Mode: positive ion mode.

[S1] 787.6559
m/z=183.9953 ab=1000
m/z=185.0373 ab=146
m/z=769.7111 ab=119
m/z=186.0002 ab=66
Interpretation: Tentative composition C45H90N2O6P+. What was isolated is the M+2 isotope of that ion. Elutes at 1323 s.

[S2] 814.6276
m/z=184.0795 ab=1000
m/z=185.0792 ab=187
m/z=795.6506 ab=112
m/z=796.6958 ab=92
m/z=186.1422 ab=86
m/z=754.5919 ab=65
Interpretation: The ion is C46H89NO8P+. A better scan would help confirm this. Much of the strong signal is not assigned to this ion. Elutes at 1333 s.

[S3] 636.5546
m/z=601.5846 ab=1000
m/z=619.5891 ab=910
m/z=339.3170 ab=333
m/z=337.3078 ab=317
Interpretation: Likely inorganic or metal-containing ion. Estimated probability 0.80. Elutes at 1349 s.

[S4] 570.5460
m/z=570.5466 ab=1000 id=C35H72NO4+ (precursor)
m/z=95.0853 ab=239 id=C7H11+
m/z=109.1010 ab=157 id=C8H13+
m/z=225.2213 ab=147 id=C15H29O+
m/z=272.2965 ab=145
m/z=135.1169 ab=115 id=C10H15+
m/z=121.1011 ab=109 id=C9H13+
m/z=123.1168 ab=90 id=C9H15+
m/z=254.2859 ab=72
m/z=97.1012 ab=69 id=C7H13+
m/z=149.1325 ab=59 id=C11H17+
m/z=137.1325 ab=45 id=C10H17+
m/z=111.1171 ab=36 id=C8H15+
m/z=107.0855 ab=31 id=C8H11+
m/z=96.0916 ab=27
m/z=93.0696 ab=25 id=C7H9+
m/z=207.2111 ab=22 id=C15H27+
m/z=158.1918 ab=21
Interpretation: Tentative composition C35H72NO4+. A better scan would help confirm this. Estimated probability 0.76. Elutes at 1362 s.

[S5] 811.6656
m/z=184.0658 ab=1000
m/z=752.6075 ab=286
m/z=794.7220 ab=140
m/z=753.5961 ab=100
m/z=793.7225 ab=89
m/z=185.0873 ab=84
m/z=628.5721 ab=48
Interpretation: The ion is C47H92N2O6P+. A better scan would help confirm this. Elutes at 1333 s.

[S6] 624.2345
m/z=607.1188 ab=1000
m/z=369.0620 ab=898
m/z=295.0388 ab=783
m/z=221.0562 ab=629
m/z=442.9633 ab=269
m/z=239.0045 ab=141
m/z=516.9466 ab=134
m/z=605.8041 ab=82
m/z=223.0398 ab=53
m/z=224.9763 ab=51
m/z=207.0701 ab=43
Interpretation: Likely siloxane background ion. A better scan would help confirm this. Estimated probability 0.93. Elutes at 1333 s.

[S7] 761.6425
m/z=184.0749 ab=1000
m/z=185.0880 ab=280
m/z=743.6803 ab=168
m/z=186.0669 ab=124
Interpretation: Tentatively the lipid SM 38:1;O2 (C43H87N2O6P, [M+H]+). What was isolated is the M+2 isotope of that ion. Estimated probability 0.62. Elutes at 1335 s.

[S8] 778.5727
m/z=392.2582 ab=1000 id=C26H34NO2+
m/z=387.2659 ab=387 id=C21H40O4P+
m/z=418.2616 ab=211 id=C25H39O3P+•
m/z=760.5502 ab=144
m/z=637.4966 ab=62 id=C38H70O5P+
m/z=361.2457 ab=43
Interpretation: Tentative composition C45H81NO7P+. A better scan would help confirm this. Estimated probability 0.74. Elutes at 1319 s.

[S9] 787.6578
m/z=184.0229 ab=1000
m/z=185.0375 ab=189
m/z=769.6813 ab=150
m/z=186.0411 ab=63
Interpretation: Tentative composition C45H90N2O6P+. What was isolated is the M+2 isotope of that ion. Elutes at 1348 s.

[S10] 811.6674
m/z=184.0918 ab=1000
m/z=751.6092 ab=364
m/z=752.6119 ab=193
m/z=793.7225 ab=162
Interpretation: Tentative composition C47H92N2O6P+. A better scan would help confirm this. Much of the strong signal is not assigned to this ion. Elutes at 1356 s.

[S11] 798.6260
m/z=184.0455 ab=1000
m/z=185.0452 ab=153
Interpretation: Tentative composition C46H87NO7P+. What was isolated is the M+2 isotope of that ion. Elutes at 1317 s.

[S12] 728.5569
m/z=392.2803 ab=1000 id=C23H38NO4+
m/z=337.2617 ab=230 id=C20H35NO3+•
m/z=710.5778 ab=114
Interpretation: Tentatively the lipid PE 36:1 (C41H80NO8P, [M+H-H2O]+). Estimated probability 0.68. Elutes at 1329 s.

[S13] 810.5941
m/z=146.9817 ab=1000 id=C2H5NaO4P+
m/z=627.5316 ab=864
m/z=605.5497 ab=542
m/z=184.0732 ab=510
m/z=751.5244 ab=290 id=C41H77NaO8P+ loss of C3H9N
m/z=810.5984 ab=131 id=C44H86NNaO8P+ (precursor)
m/z=467.2534 ab=64 id=C23H41NaO6P+
Interpretation: Tentative composition C44H86NNaO8P+. A better scan would help confirm this. Estimated probability 0.86. Elutes at 1329 s.

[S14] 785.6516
m/z=184.0075 ab=1000
m/z=767.6174 ab=174 id=C45H86NO6P+•
m/z=725.5833 ab=166 id=C43H82O6P+ loss of C2H8N2
m/z=726.5183 ab=145
Interpretation: Tentatively the lipid SM 40:2;O2 (C45H89N2O6P, [M+H]+). A better scan would help confirm this. Estimated probability 0.62. Elutes at 1361 s.

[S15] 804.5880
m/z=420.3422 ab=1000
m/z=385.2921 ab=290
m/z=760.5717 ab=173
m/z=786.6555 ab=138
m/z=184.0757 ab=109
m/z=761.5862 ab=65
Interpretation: Tentative composition C47H83NO7P+. A better scan would help confirm this. Elutes at 1370 s.

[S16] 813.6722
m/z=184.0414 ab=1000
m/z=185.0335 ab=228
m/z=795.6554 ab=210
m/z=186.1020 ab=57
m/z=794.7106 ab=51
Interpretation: Tentative composition C47H92N2O6P+. What was isolated is the M+2 isotope of that ion. Elutes at 1341 s.

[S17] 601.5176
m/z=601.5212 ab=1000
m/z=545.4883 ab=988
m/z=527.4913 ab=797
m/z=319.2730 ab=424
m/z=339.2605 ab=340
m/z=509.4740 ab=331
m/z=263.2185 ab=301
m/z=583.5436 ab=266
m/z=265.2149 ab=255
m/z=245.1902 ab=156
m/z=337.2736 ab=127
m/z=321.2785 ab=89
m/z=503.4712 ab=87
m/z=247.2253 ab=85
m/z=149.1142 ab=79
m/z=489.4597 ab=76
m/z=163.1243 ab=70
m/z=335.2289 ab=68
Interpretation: Tentative composition C39H69O4+. A better scan would help confirm this. Elutes at 1350 s.

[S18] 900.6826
m/z=184.0163 ab=1000 id=C7H7NO3P+
m/z=840.5661 ab=354
m/z=841.5988 ab=218
m/z=590.4427 ab=63
Interpretation: Likely the lipid PC O-46:8 (C54H94NO7P, [M+H]+). A better scan would help confirm this. Estimated probability 0.71. Elutes at 1372 s.

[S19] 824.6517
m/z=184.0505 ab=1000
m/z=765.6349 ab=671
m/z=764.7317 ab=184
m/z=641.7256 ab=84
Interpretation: Tentative composition C48H91NO7P+. A better scan would help confirm this. Elutes at 1372 s.

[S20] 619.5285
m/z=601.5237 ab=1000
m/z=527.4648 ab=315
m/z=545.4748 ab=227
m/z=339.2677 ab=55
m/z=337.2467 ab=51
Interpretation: The ion is C39H71O5+. A better scan would help confirm this. Elutes at 1354 s.

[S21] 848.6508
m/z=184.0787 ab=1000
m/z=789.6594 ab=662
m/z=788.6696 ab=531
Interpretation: The ion is C50H91NO7P+. Elutes at 1367 s.

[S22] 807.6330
m/z=624.5685 ab=1000
m/z=748.5612 ab=380 id=C42H80NNaO6P+ loss of C3H9N
m/z=146.9818 ab=104 id=C2H5NaO4P+
Interpretation: Tentatively the lipid SM 40:2;O2 (C45H89N2O6P, [M+Na]+). Estimated probability 0.51. Elutes at 1339 s.

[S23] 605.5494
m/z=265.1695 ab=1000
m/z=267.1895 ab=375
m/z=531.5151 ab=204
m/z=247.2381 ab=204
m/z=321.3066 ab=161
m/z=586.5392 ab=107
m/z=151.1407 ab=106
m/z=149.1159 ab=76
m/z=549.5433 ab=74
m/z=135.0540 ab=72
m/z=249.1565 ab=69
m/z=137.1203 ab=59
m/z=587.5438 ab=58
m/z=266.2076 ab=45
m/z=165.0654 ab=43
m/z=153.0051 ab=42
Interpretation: Tentative composition C39H73O4+. Elutes at 1346 s.

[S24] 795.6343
m/z=612.5685 ab=1000
m/z=736.5622 ab=351 id=C41H80NNaO6P+ loss of C3H9N
m/z=146.9818 ab=130 id=C2H5NaO4P+
Interpretation: C44H89N2NaO6P+; most likely C44H89N2O6P as [M+Na]+. No structure assigned. Likely class: Sphingolipids. Estimated probability 0.78. Elutes at 1365 s.

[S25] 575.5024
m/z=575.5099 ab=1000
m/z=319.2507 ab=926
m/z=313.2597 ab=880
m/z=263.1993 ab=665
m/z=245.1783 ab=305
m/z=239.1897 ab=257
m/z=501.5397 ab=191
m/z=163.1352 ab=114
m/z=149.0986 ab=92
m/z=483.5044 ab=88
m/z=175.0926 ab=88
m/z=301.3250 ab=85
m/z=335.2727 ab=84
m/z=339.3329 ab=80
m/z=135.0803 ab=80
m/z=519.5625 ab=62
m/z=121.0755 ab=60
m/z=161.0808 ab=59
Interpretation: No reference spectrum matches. No confident formula. Small ions: 161.0808 C7H13O4+, 135.0803 C9H11O+, 121.0755 C7H9N2+. Elutes at 1345 s.

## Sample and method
Organism or sample type: Homo sapiens
Instrument: LTQ Velos ETD
Material: blood plasma
Method: LC-MS/MS lipidomics positive mode
Clinical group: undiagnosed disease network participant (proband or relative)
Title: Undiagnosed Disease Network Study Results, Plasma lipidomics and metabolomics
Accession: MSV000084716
